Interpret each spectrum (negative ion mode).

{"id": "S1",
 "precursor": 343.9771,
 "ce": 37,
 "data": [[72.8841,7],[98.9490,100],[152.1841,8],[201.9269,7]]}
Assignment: Reads as inorganic or metal-containing ion. RT = 28.0 min

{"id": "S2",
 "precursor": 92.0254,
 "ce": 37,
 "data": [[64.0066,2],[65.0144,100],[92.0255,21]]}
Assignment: Ion C4H2N3-, likely [M-H]- of C4H3N3; structure open. Class: Organonitrogen compounds. RT = 28.5 min.
Ranked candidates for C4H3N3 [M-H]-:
2-(aminomethylidene)propanedinitrile, N#CC(C#N)=CN, p=29%
2-aminobut-2-enedinitrile, N#CC=C(N)C#N, p=5%
1H-pyrazole-4-carbonitrile, N#Cc1cn[nH]c1, p=4%
something else, p=62%
Fragment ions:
92.0255 C4H2N3- precursor
65.0144 C3HN2- (HCN lost)

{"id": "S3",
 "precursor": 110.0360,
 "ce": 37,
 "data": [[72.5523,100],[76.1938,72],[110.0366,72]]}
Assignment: The ion is C4H4N3O-. Another ion of the same compound would help confirm this. Some main peaks are unassigned, so the spectrum may be mixed. RT = 28.5 min

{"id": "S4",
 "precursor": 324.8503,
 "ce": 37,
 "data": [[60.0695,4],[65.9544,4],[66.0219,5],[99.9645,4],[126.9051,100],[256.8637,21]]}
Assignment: Reads as inorganic or metal-containing ion. RT = 28.1 min

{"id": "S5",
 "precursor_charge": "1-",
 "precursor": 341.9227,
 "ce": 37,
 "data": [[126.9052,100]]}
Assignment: Reads as inorganic or metal-containing ion. RT = 28.2 min

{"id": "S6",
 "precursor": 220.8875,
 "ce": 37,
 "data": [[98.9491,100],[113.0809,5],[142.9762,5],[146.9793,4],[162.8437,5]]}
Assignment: Reads as inorganic or metal-containing ion. RT = 28.5 min

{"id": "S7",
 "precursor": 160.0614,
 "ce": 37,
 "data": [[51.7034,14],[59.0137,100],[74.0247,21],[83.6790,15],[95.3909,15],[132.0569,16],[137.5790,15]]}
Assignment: The ion is C6H10NO4-. RT = 28.7 min.
Fragment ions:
74.0247 C2H4NO2- (C4H6O2 lost)
59.0137 C2H3O2-

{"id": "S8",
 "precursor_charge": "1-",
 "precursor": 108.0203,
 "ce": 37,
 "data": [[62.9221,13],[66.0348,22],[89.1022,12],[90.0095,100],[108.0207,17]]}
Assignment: Ion C4H2N3O-, likely [M-H]- of C4H3N3O; structure open. RT = 28.9 min.
Fragment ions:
108.0207 C4H2N3O- precursor
90.0095 C4N3- (H2O lost)

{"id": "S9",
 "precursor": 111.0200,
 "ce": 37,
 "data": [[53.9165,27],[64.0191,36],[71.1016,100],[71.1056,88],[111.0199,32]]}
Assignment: The ion is C4H3N2O2-. Some main peaks are unassigned, so the spectrum may be mixed. RT = 28.9 min

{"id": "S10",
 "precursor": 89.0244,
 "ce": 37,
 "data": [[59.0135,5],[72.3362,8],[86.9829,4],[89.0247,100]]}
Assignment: Ion C3H5O3-, likely [M-H]- of C3H6O3; structure open. RT = 28.6 min

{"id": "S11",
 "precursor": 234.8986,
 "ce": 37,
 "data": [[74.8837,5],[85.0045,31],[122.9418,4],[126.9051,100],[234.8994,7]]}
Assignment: Reads as inorganic or metal-containing ion. RT = 28.7 min

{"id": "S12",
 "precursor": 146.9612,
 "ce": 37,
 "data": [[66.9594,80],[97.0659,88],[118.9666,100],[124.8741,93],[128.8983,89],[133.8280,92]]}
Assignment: Reads as inorganic or metal-containing ion. RT = 28.7 min

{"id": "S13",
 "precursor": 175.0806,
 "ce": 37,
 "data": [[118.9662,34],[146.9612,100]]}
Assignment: The ion is C7H12NO4-. The selected precursor is its M+1 isotope peak. The spectrum may be mixed. RT = 28.8 min

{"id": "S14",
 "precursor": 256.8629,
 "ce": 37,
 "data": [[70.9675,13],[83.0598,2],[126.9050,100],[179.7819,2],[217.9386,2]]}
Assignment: Reads as inorganic or metal-containing ion. RT = 29.2 min

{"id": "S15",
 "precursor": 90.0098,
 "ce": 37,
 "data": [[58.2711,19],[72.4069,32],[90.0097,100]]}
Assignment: Ion formula probably C4N3-. Another ion of the same compound would help confirm this. RT = 28.9 min

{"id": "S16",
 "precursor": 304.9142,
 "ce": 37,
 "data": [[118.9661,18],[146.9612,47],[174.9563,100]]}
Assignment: Reads as inorganic or metal-containing ion. RT = 29.2 min

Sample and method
Source: Mus musculus
Instrument: Thermo Q Exactive Plus Orbitrap
Study design: Primary hepatocytes from GLS2 knockout and wild-type mice were compared after a glutamine-free period and 60 min of glutamine resupply. The aim was to find metabolite features altered by GLS2 loss and to test a retention time prediction model for identifying them.
Run details: genotype: GLS2 knockout; treatment: 5 mM glutamine resupply after glutamine-free medium; time: 60 min after glutamine; material: primary hepatocytes; chromatography: Other; HILICpak VT50 2D column (150 mm x 2.0 mm, 5 µm particle size, Shodex, Japan)
Study: GLS2KO vs WT mouse hepatocytes
